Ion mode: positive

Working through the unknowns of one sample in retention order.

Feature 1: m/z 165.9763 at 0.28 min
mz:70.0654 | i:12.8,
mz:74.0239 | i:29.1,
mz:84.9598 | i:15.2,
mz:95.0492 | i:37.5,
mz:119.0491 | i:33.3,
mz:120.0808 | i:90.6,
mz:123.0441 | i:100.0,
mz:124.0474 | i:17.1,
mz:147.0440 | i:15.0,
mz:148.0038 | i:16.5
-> Unknown.

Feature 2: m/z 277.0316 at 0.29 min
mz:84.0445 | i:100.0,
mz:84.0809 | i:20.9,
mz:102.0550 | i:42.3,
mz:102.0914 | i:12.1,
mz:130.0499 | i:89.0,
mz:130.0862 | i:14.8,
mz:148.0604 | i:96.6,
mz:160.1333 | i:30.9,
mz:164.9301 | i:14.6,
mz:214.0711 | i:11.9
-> By mass alone: 130.0499 C5H8NO3+, 102.0550 C4H8NO2+, 84.0445 C4H6NO+. Often a marker: 84.0445 (glutamate or glutamine fragment); isomers are possible. Tentative formulas, best first: C9H13N2O4S2+, score 0.10.

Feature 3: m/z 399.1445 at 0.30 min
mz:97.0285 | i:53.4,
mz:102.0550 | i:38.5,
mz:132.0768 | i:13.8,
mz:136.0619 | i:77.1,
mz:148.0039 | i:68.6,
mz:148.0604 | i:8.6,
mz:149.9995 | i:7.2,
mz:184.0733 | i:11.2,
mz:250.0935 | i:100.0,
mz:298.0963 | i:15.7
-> Likely S-adenosyl-L-methionine, C[S+](CCC(N)C(=O)O)CC1OC(n2cnc3c(N)ncnc32)C(O)C1O (C15H23N6O5S, [M]+). Class: 5'-deoxyribonucleosides. Estimated probability 0.84.
Fragment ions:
97.0285 C5H5O2+
102.0550 C4H8NO2+
132.0768 C4H10N3O2+
136.0619 C5H6N5+ protonated adenine
148.0604 C5H10NO4+
250.0935 C10H12N5O3+
298.0963 C11H16N5O3S+
Candidates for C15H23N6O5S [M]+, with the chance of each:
S-adenosyl-L-methionine, C[S+](CCC(N)C(=O)O)CC1OC(n2cnc3c(N)ncnc32)C(O)C1O, p=0.84
none of these, p=0.16

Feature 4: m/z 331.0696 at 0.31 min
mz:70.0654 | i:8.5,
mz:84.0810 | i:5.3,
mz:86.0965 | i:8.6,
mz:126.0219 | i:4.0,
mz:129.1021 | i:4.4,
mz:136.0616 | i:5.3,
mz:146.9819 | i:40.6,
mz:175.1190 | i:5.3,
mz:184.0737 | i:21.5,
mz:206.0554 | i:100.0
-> By mass alone: 136.0616 C5H6N5+, 86.0965 C5H12N+, 84.0810 C5H10N+, 70.0654 C4H8N+.

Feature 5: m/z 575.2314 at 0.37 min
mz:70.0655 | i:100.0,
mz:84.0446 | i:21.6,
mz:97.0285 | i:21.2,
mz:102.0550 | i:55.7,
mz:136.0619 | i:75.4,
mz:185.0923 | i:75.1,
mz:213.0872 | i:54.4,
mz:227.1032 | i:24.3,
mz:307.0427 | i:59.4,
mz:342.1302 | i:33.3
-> By mass alone: 136.0619 C5H6N5+, 102.0550 C4H8NO2+, 97.0285 C5H5O2+, 84.0446 C4H6NO+, 70.0655 C4H8N+. Often a marker: 136.0619 (protonated adenine), 84.0446 (glutamate or glutamine fragment), 70.0655 (proline immonium); isomers are possible. Tentative formulas, best first: C22H35N6O12+, score 0.17.

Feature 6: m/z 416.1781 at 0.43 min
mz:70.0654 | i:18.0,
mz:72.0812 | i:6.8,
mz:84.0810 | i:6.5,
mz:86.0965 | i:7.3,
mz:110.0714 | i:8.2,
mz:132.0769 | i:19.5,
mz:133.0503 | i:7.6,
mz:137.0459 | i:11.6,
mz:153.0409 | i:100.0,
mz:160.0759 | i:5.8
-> Tentative composition C17H30N5O3S2+. Another ion of the same compound would help confirm this. Estimated probability 0.79.
Fragment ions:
70.0654 C4H8N+
72.0812 C4H10N+
84.0810 C5H10N+
86.0965 C5H12N+
110.0714 C5H8N3+
132.0769 C4H10N3O2+
133.0503 C6H5N4+
160.0759 C10H10NO+

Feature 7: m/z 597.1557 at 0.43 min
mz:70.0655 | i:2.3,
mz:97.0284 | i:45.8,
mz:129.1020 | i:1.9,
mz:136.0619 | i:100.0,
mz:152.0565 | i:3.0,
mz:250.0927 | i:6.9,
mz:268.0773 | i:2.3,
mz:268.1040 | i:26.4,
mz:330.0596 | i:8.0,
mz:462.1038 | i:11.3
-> [M+H]+ of C20H25N10O10P; a weak lead is Nc1ncnc2c1ncn2C1OC(COP(=O)(O)OC2C(CO)OC(n3cnc4c(N)ncnc43)C2O)C(O)C1O or something close to it. Class: Purine nucleotides. Estimated probability 0.52.
Fragment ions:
97.0284 C5H5O2+
136.0619 C5H6N5+
Candidates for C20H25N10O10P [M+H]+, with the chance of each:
Nc1ncnc2c1ncn2C1OC(COP(=O)(O)OC2C(CO)OC(n3cnc4c(N)ncnc43)C2O)C(O)C1O, p=0.32
Nc1ncnc2c1ncn2C1OC(COP(=O)(O)OC2C(O)C(CO)OC2n2cnc3c(N)ncnc32)C(O)C1O, p=0.10
Nc1ncnc2c1ncn2C1OC(COP(=O)(O)OCC2OC(n3cnc4c(N)ncnc43)C(O)C2O)C(O)C1O, p=0.04
COC1OC(n2cnc3c(N)ncnc32)C(O)C1OP(=O)(O)OCC1OC(n2cnc3c(N)ncnc32)C(O)C1O, p=0.04
none of these, p=0.50

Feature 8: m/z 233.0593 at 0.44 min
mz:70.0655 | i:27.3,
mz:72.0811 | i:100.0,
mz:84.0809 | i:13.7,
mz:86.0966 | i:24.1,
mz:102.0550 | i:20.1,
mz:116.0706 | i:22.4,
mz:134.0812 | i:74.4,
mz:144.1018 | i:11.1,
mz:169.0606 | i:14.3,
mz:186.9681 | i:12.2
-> Tentative composition C8H13N2O4S+. The call may need more than this one scan. Estimated probability 0.77.
Fragment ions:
70.0655 C4H8N+
72.0811 C4H10N+
84.0809 C5H10N+
86.0966 C5H12N+
102.0550 C4H8NO2+
116.0706 C5H10NO2+
134.0812 C5H12NO3+ (loss of C3HNOS)
169.0606 C7H9N2O3+ (loss of CH4OS)
